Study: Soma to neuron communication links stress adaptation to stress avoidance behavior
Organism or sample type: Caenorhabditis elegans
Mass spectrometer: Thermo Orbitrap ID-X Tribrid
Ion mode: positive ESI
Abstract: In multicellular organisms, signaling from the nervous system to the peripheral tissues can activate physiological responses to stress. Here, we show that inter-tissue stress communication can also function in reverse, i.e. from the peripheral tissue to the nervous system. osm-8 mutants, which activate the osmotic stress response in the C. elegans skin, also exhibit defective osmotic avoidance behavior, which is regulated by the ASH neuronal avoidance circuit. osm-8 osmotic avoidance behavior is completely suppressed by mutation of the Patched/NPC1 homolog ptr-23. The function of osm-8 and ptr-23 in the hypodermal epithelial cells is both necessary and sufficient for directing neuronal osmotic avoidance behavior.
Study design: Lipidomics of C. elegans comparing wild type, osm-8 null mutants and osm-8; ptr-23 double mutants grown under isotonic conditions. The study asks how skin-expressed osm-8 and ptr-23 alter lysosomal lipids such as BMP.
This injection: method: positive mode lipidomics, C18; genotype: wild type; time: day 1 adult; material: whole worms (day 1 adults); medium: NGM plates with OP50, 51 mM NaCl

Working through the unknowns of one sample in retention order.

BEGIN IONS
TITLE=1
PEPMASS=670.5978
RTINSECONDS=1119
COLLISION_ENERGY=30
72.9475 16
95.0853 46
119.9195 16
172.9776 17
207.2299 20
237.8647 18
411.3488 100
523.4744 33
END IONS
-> Tentative composition C40H80NO6+.

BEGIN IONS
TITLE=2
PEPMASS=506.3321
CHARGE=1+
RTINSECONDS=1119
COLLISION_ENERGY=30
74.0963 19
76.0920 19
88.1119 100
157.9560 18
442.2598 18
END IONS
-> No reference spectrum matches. Formula candidates: C25H48NO9+ (53% of fragment height). Low-mass fragments fit 88.1119 C5H14N+, 74.0963 C4H12N+. The spectrum may be mixed.

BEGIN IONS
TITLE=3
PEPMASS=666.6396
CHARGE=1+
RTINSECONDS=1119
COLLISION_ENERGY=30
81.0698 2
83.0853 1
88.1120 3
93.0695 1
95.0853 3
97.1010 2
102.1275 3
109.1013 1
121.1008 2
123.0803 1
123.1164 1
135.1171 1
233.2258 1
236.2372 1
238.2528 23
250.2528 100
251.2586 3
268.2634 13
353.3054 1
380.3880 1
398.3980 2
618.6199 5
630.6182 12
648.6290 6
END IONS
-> Probably Cer 42:1;O3, C42H83NO4, as [M+H]+.
Peak formulas, by exact mass: m/z 648.6290 C42H82NO3+ loss of H2O; m/z 630.6182 C42H80NO2+ loss of 2 H2O; m/z 268.2634 C17H34NO+; m/z 250.2528 C17H32N+; m/z 238.2528 C16H32N+

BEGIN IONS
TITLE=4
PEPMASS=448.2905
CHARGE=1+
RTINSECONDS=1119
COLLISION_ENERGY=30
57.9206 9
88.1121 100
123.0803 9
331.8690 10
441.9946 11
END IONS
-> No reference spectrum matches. Formula candidates: C22H42NO8+ (58% of fragment height). Low-mass fragments fit 123.0803 C8H11O+, 88.1121 C5H14N+.

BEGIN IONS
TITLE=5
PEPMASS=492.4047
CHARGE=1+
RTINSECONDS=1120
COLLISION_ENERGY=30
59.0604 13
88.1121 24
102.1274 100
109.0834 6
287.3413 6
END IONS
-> Tentative composition C30H54NO4+.
Peak formulas, by exact mass: m/z 102.1274 C6H16N+; m/z 88.1121 C5H14N+

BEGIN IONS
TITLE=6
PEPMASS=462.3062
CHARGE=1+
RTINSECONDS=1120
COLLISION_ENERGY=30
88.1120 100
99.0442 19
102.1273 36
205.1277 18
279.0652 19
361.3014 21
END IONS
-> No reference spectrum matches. Formula candidates: C23H44NO8+ (61% of fragment height). Under C23H44NO8+: assigned ions: 102.1273 C6H16N+, 99.0442 C5H7O2+, 88.1120 C5H14N+.

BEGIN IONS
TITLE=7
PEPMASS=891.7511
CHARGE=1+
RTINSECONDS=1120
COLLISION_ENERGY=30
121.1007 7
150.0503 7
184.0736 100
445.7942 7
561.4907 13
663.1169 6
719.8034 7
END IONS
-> Tentative composition C50H104N2O8P+.
Peak formulas, by exact mass: m/z 184.0736 C5H15NO4P+; m/z 121.1007 C9H13+

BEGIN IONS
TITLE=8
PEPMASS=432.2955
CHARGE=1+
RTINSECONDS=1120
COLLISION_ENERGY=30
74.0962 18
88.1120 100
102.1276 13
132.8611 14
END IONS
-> Tentative composition C22H42NO7+. A better scan would help confirm this. The spectrum may be mixed.
Peak formulas, by exact mass: m/z 102.1276 C6H16N+; m/z 88.1120 C5H14N+; m/z 74.0962 C4H12N+
